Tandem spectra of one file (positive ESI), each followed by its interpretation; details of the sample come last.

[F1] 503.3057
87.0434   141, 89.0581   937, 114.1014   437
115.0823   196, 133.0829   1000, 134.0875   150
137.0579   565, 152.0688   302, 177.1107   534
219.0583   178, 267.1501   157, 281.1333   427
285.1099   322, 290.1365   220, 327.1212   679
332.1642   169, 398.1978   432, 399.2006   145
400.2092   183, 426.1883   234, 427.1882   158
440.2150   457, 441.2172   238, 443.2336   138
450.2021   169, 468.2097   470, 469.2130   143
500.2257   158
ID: Ion formula C22H47O12+; adduct and structure open. This scan alone may not settle the call. It comes off at 3.3 min.

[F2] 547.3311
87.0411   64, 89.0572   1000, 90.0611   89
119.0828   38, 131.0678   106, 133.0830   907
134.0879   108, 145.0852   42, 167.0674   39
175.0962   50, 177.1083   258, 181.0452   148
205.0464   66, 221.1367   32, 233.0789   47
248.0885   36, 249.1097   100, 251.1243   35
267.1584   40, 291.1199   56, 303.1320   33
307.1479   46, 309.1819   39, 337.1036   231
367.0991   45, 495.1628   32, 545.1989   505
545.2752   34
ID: Tentative composition C24H51O13+. This scan alone may not settle the call. Much of the strong signal is not assigned to this ion. It comes off at 3.3 min.

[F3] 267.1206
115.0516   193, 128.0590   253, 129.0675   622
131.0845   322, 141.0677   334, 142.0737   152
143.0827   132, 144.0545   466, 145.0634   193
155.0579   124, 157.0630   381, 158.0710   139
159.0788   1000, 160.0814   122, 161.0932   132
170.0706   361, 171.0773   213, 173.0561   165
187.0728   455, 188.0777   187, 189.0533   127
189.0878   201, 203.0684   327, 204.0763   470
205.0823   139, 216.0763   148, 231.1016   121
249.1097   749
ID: Tentative composition C14H19O5+. This ion alone may not settle the call. Much of the strong signal is not assigned to this ion. It comes off at 3.3 min.

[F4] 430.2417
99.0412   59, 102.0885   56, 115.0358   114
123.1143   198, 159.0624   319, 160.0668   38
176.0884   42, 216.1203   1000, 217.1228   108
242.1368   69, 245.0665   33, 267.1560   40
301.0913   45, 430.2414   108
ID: Tentative composition C21H36NO8+. This scan alone may not settle the call. Much of the strong signal is not assigned to this ion. It comes off at 3.5 min.

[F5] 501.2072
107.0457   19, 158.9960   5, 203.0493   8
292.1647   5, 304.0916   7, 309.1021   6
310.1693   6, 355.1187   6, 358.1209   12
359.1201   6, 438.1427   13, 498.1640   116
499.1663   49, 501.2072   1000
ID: Ion formula C25H34NaO9+; adduct and structure open. This ion alone may not settle the call. It comes off at 3.6 min.

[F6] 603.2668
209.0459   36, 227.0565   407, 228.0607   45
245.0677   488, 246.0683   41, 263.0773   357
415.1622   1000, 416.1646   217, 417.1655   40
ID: Ranked ion formulas (unconfirmed): C28H43O14+ 0.25. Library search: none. It comes off at 3.6 min.

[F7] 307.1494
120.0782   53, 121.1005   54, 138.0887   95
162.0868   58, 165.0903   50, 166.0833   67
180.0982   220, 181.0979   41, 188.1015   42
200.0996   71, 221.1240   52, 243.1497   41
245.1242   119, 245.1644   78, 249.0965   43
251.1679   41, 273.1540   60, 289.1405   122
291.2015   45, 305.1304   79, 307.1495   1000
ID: Tentative composition C15H24NaO5+. This scan alone may not settle the call. It comes off at 3.7 min.

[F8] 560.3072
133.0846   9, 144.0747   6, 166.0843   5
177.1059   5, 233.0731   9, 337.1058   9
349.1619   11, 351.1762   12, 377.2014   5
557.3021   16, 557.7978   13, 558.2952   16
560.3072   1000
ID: Tentative composition C27H46NO11+. This ion alone may not settle the call. It comes off at 3.9 min.

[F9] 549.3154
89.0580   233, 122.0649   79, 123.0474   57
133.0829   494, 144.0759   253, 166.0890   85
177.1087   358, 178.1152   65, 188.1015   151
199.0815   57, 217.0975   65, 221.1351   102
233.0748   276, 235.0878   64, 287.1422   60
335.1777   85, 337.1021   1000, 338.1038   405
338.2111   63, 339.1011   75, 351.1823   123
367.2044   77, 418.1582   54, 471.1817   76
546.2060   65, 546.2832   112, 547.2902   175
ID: Tentative composition C23H49O14+. This scan alone may not settle the call. It comes off at 3.9 min.

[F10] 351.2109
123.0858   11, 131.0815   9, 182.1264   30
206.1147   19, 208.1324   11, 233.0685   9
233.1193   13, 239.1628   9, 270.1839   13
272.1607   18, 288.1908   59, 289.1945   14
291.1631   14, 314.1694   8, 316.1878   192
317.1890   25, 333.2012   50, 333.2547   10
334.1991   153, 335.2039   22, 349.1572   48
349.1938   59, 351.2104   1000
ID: Tentative composition C18H32NaO5+. It comes off at 4.2 min.

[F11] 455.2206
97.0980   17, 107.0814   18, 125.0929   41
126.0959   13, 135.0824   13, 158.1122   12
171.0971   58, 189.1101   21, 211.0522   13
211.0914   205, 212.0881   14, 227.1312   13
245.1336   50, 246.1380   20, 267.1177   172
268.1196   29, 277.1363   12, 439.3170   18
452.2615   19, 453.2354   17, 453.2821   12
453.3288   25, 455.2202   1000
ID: Tentative composition C21H36NaO9+. This ion alone may not settle the call. It comes off at 4.6 min.

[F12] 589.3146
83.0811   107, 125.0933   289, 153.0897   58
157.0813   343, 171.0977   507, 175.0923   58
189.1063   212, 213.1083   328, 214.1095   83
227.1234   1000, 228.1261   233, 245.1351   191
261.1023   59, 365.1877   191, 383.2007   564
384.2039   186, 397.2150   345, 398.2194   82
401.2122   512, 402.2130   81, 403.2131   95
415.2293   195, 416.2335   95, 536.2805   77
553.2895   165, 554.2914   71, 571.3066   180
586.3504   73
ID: Precursor loses H2O to 571.3066, 2 H2O to 553.2895. No formula scored well. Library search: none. It comes off at 5.3 min.

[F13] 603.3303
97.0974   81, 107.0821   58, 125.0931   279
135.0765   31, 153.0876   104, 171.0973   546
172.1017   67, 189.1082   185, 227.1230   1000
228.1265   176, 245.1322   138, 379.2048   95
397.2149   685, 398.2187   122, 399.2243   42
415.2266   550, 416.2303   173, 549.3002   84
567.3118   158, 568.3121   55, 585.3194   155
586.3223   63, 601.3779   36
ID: Precursor loses H2O to 585.3194, 2 H2O to 567.3118. No formula scored well. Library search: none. It comes off at 5.4 min.

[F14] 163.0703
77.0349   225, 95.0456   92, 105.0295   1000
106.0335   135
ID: Ranked ion formulas (unconfirmed): C5H11N2O4+ 0.18. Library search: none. It comes off at 6.2 min.

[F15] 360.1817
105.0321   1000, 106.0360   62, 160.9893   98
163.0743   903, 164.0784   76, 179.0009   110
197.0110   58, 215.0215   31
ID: Tentatively Di(propylene glycol) dibenzoate, CC(COCC(C)OC(=O)c1ccccc1)OC(=O)c1ccccc1 (C20H22O5, [M+NH4]+). Likely class: Benzene and substituted derivatives. Confidence 0.62. It comes off at 6.4 min.
Assigned peaks: 105.0321 C7H5O+; 163.0743 C10H11O2+
Structure candidates for C20H22O5 [M+NH4]+, most likely first: Di(propylene glycol) dibenzoate, CC(COCC(C)OC(=O)c1ccccc1)OC(=O)c1ccccc1 (0.62); 2-(2-benzoyloxypropoxy)propyl benzoate, CC(COC(=O)c1ccccc1)OCC(C)OC(=O)c1ccccc1 (0.14); 2-(1-benzoyloxypropan-2-yloxy)propyl benzoate, CC(COC(=O)c1ccccc1)OC(C)COC(=O)c1ccccc1 (0.06); 3-(3-benzoyloxypropoxy)propyl benzoate, O=C(OCCCOCCCOC(=O)c1ccccc1)c1ccccc1 (0.04); other (0.14)

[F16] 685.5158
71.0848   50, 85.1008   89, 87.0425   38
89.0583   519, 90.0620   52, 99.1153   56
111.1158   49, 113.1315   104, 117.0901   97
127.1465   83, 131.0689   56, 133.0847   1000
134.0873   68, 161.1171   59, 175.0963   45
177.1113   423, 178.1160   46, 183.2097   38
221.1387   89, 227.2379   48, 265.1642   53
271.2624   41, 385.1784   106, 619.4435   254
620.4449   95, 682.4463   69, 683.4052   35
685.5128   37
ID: Likely formula C35H72O12 ([M+H]+, ion C35H73O12+). Likely class: Organooxygen compounds. Confidence 0.88. It comes off at 6.8 min.
Assigned peaks: 71.0848 C5H11+; 85.1008 C6H13+; 89.0583 C4H9O2+; 99.1153 C7H15+; 111.1158 C8H15+; 113.1315 C8H17+; 117.0901 C6H13O2+; 127.1465 C9H19+; 131.0689 C6H11O3+; 133.0847 C6H13O3+; 161.1171 C8H17O3+; 175.0963 C8H15O4+; 177.1113 C8H17O4+; 221.1387 C10H21O5+; 227.2379 C15H31O+; 265.1642 C12H25O6+; 271.2624 C17H35O2+; 619.4435 C33H63O10+ (loss of C2H10O2); 685.5128 C35H73O12+ (precursor)
Structure candidates for C35H72O12 [M+H]+, most likely first: CCCCCCCCCCCCCOCCOCCOCCOCCOCCOCCOCCOCCOCCOCCOCCO (0.42); CC(C)CCCCCCCCCCOCCOCCOCCOCCOCCOCCOCCOCCOCCOCCOCCO (0.05); other (0.53)

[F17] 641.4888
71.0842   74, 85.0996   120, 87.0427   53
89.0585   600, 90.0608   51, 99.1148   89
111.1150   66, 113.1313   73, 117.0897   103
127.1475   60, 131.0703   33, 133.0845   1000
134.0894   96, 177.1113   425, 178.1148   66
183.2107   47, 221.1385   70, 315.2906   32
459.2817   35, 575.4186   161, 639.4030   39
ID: Tentatively C13-Alcohol-10-ethoxylate, CCCCCCCCCCCCCOCCOCCOCCOCCOCCOCCOCCOCCOCCOCCO or a related isomer (C33H68O11, [M+H]+). Likely class: Organooxygen compounds. Confidence 0.51. It comes off at 6.8 min.
Assigned peaks: 71.0842 C5H11+; 85.0996 C6H13+; 87.0427 C4H7O2+; 89.0585 C4H9O2+; 113.1313 C8H17+; 117.0897 C6H13O2+; 127.1475 C9H19+; 133.0845 C6H13O3+; 177.1113 C8H17O4+; 183.2107 C13H27+; 221.1385 C10H21O5+; 575.4186 C31H59O9+ (loss of C2H10O2)
Structure candidates for C33H68O11 [M+H]+, most likely first: C13-Alcohol-10-ethoxylate, CCCCCCCCCCCCCOCCOCCOCCOCCOCCOCCOCCOCCOCCOCCO (0.34); CC(C)CCCCCCCCCCOCCOCCOCCOCCOCCOCCOCCOCCOCCOCCO (0.03); other (0.63)

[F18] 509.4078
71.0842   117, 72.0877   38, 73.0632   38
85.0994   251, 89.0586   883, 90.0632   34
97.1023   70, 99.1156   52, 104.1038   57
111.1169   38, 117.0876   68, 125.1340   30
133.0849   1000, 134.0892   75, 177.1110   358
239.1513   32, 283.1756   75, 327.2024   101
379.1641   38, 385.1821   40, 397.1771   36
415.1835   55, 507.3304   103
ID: Likely formula C27H56O8 ([M+H]+, ion C27H57O8+). Likely class: Organooxygen compounds. This scan alone may not settle the call. Confidence 0.86. It comes off at 6.8 min.
Assigned peaks: 71.0842 C5H11+; 85.0994 C6H13+; 97.1023 C7H13+; 99.1156 C7H15+; 283.1756 C12H27O7+; 327.2024 C14H31O8+
Structure candidates for C27H56O8 [M+H]+, most likely first: CCCCCCCCCCCCCOCCOCCOCCOCCOCCOCCOCCO (0.10); CC(C)CCCCCCCCCCOCCOCCOCCOCCOCCOCCOCCO (0.08); other (0.82)

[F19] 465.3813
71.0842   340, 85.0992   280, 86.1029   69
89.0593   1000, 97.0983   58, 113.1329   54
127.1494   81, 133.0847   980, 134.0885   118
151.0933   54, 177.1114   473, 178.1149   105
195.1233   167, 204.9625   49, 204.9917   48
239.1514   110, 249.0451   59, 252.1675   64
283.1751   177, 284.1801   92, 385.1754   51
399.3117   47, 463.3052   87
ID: Tentatively CCCCCCCCCCCCCOCCOCCOCCOCCOCCOCCO or a related isomer (C25H52O7, [M+H]+). Likely class: Organooxygen compounds. Confidence 0.50. It comes off at 6.9 min.
Assigned peaks: 71.0842 C5H11+; 113.1329 C8H17+; 127.1494 C9H19+; 195.1233 C8H19O5+; 239.1514 C10H23O6+; 283.1751 C12H27O7+; 399.3117 C23H43O5+ (loss of C2H10O2)
Structure candidates for C25H52O7 [M+H]+, most likely first: CCCCCCCCCCCCCOCCOCCOCCOCCOCCOCCO (0.42); CC(C)CCCCCCCCCCOCCOCCOCCOCCOCCOCCO (0.05); other (0.53)

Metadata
Organism: Homo sapiens
Acquired on: maXis
Study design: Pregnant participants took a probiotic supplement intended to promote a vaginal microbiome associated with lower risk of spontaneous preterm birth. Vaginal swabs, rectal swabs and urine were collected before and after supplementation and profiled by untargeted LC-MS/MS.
Run details: method: C18 RP-UHPLC, positive, Bruker maXis Impact; clinical group: pregnant; treatment: after probiotic supplement; material: rectal swab
Study: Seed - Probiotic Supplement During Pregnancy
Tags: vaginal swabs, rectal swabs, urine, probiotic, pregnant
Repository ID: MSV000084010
